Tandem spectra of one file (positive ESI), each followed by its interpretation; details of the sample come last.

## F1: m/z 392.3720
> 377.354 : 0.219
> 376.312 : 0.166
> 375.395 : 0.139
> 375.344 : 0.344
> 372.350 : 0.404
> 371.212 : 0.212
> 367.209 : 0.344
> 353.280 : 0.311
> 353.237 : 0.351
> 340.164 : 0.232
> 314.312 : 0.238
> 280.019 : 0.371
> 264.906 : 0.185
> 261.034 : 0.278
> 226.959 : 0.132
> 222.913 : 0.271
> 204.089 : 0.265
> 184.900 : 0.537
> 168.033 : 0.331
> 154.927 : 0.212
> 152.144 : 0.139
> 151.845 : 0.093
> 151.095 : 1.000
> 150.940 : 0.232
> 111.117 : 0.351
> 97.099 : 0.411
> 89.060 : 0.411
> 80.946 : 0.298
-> Best ion formula, uncertain: C22H50NO4+. This scan alone may not settle the call. Much of the strong signal is not assigned to this ion. Observed at 8.3 min.

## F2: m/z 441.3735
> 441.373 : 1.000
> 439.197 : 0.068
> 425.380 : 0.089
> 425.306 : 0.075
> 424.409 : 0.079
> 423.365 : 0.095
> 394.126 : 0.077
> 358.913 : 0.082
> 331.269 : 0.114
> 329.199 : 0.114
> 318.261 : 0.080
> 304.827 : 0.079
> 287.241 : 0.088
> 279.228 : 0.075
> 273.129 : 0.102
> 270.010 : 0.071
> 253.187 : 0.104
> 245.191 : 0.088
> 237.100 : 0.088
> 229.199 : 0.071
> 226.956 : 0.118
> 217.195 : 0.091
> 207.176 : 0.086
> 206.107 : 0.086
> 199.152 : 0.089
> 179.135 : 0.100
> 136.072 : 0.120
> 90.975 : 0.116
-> Best ion formula, uncertain: C30H49O2+. Observed at 8.4 min.

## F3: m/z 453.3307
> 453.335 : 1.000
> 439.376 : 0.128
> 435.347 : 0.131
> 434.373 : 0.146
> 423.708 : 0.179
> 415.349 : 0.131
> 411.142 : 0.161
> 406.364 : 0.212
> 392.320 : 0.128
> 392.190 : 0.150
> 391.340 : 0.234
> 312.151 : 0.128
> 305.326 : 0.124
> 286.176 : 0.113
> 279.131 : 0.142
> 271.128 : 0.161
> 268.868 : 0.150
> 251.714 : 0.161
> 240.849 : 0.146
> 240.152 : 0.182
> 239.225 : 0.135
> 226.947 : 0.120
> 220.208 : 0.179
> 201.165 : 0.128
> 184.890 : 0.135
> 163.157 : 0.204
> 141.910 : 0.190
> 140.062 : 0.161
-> Best ion formula, uncertain: C28H46NaO3+. Another ion of the same compound would help confirm this. Much of the strong signal is not assigned to this ion. Observed at 8.3 min.

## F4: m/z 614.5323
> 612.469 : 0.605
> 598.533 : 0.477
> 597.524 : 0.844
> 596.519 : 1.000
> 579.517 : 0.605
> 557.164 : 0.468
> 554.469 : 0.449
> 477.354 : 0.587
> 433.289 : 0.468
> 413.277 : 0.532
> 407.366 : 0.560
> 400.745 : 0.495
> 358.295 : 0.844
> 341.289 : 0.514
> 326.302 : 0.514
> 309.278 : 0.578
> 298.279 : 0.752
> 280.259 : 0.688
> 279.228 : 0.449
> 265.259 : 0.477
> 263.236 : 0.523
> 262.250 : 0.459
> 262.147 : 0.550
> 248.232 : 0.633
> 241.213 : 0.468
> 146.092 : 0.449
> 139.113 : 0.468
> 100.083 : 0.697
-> Best ion formula, uncertain: C36H72NO6+. This scan alone may not settle the call. Much of the strong signal is not assigned to this ion. Observed at 8.7 min.

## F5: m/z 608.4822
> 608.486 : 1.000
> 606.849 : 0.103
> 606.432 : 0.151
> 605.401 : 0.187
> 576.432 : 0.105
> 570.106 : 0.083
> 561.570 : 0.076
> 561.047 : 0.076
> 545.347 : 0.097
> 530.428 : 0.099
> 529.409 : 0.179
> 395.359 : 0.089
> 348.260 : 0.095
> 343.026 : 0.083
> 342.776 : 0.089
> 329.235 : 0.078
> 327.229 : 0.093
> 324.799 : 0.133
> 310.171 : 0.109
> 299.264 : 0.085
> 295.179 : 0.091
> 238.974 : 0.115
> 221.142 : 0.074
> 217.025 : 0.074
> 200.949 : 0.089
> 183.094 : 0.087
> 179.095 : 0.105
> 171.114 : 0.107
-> Best ion formula, uncertain: C34H67NNaO6+. Another ion of the same compound would help confirm this. Observed at 8.1 min.

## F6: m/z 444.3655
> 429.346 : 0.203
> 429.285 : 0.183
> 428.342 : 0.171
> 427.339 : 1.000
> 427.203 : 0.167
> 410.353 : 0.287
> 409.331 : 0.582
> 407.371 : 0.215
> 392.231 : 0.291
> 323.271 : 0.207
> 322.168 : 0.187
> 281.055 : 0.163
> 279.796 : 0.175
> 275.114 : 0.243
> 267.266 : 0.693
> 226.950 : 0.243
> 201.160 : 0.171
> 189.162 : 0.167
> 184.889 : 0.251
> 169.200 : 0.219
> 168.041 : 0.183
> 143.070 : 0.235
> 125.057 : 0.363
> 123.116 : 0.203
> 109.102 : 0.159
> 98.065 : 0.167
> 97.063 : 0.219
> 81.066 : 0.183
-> Best ion formula, uncertain: C25H50NO5+. This scan alone may not settle the call. Observed at 8.5 min.

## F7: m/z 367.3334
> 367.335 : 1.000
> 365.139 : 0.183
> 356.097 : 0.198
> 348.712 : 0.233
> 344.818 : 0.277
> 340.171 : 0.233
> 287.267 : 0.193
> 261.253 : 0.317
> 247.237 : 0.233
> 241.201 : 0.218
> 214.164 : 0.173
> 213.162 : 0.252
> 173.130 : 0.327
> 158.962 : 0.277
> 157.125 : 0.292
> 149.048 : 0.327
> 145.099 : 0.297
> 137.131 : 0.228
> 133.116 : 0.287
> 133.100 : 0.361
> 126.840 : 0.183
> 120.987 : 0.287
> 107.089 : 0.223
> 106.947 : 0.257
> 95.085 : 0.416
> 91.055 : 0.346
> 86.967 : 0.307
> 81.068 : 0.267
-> Best ion formula, uncertain: C27H43+. This scan alone may not settle the call. Much of the strong signal is not assigned to this ion. Observed at 8.2 min.

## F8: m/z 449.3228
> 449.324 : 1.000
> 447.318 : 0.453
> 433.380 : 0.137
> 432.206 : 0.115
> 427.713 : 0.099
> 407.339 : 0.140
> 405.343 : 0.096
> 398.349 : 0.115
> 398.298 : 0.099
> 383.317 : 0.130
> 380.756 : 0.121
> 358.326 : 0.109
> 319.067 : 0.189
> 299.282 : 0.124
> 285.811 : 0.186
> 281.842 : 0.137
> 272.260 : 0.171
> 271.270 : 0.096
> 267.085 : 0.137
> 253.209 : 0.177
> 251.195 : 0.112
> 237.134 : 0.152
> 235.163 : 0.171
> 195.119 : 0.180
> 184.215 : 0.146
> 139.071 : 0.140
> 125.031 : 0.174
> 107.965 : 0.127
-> Best ion formula, uncertain: C25H46NaO5+. Another ion of the same compound would help confirm this. Much of the strong signal is not assigned to this ion. Observed at 8.5 min.

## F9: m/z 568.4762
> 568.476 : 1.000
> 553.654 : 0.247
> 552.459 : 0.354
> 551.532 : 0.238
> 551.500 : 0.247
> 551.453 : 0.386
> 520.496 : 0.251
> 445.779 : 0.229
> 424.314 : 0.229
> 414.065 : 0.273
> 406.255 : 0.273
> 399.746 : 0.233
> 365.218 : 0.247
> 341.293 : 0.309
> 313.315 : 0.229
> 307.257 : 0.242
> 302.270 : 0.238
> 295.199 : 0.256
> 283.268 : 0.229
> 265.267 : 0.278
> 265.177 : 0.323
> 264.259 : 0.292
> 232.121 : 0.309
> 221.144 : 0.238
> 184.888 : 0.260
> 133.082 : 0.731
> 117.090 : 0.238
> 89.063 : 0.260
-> The ion is C30H66NO8+. This scan alone may not settle the call. Much of the strong signal is not assigned to this ion. Observed at 8.3 min.

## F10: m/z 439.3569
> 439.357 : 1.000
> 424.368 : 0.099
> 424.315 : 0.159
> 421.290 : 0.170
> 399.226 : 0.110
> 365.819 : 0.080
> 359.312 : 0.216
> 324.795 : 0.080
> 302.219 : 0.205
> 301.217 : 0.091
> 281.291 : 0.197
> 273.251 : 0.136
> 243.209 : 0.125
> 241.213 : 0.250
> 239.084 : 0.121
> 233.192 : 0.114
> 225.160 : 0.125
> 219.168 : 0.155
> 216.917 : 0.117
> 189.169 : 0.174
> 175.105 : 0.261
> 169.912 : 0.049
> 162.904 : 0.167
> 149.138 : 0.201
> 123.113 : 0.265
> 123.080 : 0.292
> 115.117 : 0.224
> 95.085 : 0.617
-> Best ion formula, uncertain: C30H47O2+. Much of the strong signal is not assigned to this ion. Observed at 8.6 min.

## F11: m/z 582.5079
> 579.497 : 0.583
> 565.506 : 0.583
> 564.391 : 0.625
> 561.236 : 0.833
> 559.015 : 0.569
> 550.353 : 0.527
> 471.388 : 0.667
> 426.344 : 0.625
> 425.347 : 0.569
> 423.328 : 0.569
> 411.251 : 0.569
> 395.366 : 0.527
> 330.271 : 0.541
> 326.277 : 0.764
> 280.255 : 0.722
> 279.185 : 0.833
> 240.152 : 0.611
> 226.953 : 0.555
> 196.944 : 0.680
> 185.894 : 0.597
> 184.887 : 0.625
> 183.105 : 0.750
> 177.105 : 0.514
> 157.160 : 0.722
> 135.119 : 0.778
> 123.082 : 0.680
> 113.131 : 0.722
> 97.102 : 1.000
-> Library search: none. No formula scored well. Small ions: 157.160 C10H21O+, 113.131 C8H17+, 97.102 C7H13+. Observed at 8.4 min.

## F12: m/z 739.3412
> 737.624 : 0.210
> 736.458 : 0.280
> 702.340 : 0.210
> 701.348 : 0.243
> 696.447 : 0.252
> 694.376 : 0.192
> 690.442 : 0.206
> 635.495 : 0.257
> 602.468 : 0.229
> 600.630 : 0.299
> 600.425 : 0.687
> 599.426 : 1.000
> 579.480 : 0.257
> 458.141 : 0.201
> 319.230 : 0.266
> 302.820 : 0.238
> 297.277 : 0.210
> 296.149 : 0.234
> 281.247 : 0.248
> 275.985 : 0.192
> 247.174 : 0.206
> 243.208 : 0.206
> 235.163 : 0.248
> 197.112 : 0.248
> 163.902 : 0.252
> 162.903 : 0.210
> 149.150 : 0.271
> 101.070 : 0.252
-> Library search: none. No formula scored well. Small ions: 101.070 C4H9N2O+. Observed at 8.7 min.

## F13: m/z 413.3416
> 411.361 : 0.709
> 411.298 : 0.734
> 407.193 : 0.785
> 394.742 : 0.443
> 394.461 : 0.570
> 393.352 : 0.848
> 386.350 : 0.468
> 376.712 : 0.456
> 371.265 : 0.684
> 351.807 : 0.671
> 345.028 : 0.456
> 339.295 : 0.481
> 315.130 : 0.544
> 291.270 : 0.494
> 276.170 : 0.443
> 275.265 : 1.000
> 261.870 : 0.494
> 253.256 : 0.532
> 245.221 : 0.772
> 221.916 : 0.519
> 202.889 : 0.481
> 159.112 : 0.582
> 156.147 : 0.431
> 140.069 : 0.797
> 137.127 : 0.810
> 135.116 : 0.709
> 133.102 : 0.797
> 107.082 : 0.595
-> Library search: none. No formula scored well. Small ions: 133.102 C10H13+. Observed at 8.3 min.

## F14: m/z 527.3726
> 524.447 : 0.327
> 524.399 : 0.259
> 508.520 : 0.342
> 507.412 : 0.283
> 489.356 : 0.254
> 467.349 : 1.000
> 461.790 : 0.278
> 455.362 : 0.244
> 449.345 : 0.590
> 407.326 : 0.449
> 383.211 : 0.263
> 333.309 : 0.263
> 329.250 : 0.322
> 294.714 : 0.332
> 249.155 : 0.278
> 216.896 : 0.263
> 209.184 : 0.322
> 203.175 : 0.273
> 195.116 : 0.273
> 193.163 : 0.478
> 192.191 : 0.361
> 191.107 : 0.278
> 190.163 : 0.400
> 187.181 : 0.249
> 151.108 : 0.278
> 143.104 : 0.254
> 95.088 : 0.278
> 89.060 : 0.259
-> Best ion formula, uncertain: C33H51O5+. Much of the strong signal is not assigned to this ion. Observed at 8.2 min.

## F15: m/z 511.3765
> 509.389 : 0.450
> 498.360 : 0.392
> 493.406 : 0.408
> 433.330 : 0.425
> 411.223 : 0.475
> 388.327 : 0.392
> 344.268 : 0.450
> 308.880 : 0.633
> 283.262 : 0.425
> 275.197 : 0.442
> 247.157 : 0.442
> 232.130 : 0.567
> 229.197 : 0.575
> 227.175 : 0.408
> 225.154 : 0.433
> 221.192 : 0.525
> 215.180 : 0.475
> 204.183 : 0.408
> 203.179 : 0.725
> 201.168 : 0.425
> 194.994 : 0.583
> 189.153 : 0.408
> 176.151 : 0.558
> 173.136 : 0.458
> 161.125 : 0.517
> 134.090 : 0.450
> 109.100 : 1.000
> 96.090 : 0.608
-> Best ion formula, uncertain: C33H51O4+. This scan alone may not settle the call. Much of the strong signal is not assigned to this ion. Observed at 8.3 min.

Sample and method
Organism or sample type: Homo sapiens
Mass spectrometer: maXis
Study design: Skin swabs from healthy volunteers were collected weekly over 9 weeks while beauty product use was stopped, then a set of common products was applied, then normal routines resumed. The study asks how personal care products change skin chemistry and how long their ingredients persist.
Method: C18 positive ESI, maXis Q-TOF
Treatment: personal products resumed
Clinical group: healthy
Material: skin swab, Foot
Time: week 8.5
Data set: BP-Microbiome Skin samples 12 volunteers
